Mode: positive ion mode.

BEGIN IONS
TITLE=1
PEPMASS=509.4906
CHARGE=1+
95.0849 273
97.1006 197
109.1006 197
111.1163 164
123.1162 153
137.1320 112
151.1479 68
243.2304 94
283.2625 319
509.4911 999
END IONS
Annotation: Ion formula probably C33H65O3+. (p = 0.66). Retention time: 29.1 min.
Peak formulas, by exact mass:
  509.4911 C33H65O3+ (precursor)
  283.2625 C18H35O2+
  243.2304 C15H31O2+
  151.1479 C11H19+
  137.1320 C10H17+
  123.1162 C9H15+
  111.1163 C8H15+
  109.1006 C8H13+
  97.1006 C7H13+
  95.0849 C7H11+

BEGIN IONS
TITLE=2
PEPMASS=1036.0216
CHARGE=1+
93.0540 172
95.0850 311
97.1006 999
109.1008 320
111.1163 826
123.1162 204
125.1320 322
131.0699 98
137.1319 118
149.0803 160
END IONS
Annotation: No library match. No confident formula. Fragments with one fitting formula: 137.1319 C10H17+, 131.0699 C6H11O3+, 125.1320 C9H17+, 123.1162 C9H15+, 111.1163 C8H15+, 109.1008 C8H13+, 97.1006 C7H13+, 95.0850 C7H11+, 93.0540 C3H9O3+. Retention time: 29.1 min.

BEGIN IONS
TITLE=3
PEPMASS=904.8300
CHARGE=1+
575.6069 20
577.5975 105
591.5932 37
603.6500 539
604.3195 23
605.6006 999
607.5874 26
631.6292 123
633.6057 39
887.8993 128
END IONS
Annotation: Ion formula C57H110NO6+; adduct and structure open. This scan alone may not settle the call. Retention time: 29.0 min.

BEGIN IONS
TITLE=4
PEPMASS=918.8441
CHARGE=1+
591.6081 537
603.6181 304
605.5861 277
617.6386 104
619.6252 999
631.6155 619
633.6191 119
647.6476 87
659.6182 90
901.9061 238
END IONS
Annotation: Ion formula C58H112NO6+; adduct and structure open. Retention time: 29.1 min.

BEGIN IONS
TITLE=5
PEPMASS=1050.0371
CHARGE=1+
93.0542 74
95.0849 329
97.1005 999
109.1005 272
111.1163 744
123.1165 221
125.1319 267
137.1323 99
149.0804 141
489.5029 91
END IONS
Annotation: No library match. No confident formula. Fragments with one fitting formula: 149.0804 C6H13O4+, 137.1323 C10H17+, 125.1319 C9H17+, 123.1165 C9H15+, 111.1163 C8H15+, 109.1005 C8H13+, 97.1005 C7H13+, 95.0849 C7H11+, 93.0542 C3H9O3+. Retention time: 29.1 min.

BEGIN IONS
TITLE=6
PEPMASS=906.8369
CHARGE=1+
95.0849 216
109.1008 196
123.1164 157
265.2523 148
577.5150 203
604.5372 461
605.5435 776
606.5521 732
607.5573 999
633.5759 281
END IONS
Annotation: Ion formula C57H110NO6+; adduct and structure open. The selected precursor is its M+2 isotope peak. Retention time: 29.1 min.

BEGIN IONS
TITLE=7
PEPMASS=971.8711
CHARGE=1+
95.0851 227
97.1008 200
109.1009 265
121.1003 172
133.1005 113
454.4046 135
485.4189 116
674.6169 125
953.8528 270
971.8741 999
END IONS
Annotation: Ion formula probably C61H115N2O6+. Another ion of the same compound would help confirm this. (p = 0.51). Retention time: 29.0 min.
Peak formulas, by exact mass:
  971.8741 C61H115N2O6+ (precursor)
  485.4189 C29H57O5+
  454.4046 C31H52NO+
  133.1005 C10H13+
  121.1003 C9H13+
  109.1009 C8H13+
  97.1008 C7H13+
  95.0851 C7H11+

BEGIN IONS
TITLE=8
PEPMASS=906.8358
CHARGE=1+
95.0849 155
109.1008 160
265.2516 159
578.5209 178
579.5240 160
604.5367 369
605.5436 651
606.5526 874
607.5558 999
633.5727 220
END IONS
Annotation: Ion formula probably C57H110NO6+. The selected precursor is its M+2 isotope peak. Retention time: 29.0 min.

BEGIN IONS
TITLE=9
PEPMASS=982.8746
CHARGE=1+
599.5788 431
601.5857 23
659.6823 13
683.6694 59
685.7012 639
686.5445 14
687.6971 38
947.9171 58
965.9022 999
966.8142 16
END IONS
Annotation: Ion formula probably C63H116NO6+. Retention time: 29.0 min.

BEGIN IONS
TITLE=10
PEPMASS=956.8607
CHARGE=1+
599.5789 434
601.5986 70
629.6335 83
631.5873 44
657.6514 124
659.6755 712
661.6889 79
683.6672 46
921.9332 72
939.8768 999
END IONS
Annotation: Ion formula probably C61H114NO6+. Retention time: 29.1 min.

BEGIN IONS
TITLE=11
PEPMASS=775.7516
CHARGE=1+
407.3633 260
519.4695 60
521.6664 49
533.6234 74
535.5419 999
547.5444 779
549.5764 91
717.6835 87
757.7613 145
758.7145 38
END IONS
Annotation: Ion formula probably C51H99O4+. Another ion of the same compound would help confirm this. (p = 0.55). Retention time: 29.1 min.
Peak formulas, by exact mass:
  547.5444 C37H71O2+
  535.5419 C36H71O2+

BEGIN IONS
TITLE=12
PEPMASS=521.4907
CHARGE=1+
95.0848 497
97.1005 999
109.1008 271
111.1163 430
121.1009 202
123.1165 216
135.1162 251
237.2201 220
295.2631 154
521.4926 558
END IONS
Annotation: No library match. Ranked ion formulas (unconfirmed): C34H65O3+ 0.89. Under C34H65O3+: fragments: 295.2631 C19H35O2+, 237.2201 C16H29O+, 135.1162 C10H15+, 123.1165 C9H15+, 121.1009 C9H13+, 111.1163 C8H15+, 109.1008 C8H13+, 97.1005 C7H13+, 95.0848 C7H11+. Retention time: 29.0 min.

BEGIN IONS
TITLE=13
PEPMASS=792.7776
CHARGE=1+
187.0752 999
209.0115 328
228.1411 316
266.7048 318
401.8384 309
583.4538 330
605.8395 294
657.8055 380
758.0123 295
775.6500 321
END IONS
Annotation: Ion formula probably C51H102NO4+. This scan alone may not settle the call. Retention time: 29.0 min.

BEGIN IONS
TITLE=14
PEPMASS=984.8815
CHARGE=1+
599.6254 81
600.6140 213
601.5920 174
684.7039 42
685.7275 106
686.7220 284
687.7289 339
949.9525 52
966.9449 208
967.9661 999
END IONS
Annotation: Ion formula probably C63H116NO6+. The selected precursor is its M+2 isotope peak. Retention time: 29.1 min.

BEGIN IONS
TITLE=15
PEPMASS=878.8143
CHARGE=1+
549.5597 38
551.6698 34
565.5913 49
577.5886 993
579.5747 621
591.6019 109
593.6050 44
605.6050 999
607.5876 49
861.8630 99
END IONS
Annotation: Ion formula probably C55H108NO6+. Retention time: 29.0 min.

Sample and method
Source given for the study: soil microbial community
Mass spectrometer: LTQ Orbitrap Velos Pro
Material: arid grassland soil
Method: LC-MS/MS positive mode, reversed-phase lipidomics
Treatment: dry soil, no rewetting
Time: 0 min after wet-up
Study: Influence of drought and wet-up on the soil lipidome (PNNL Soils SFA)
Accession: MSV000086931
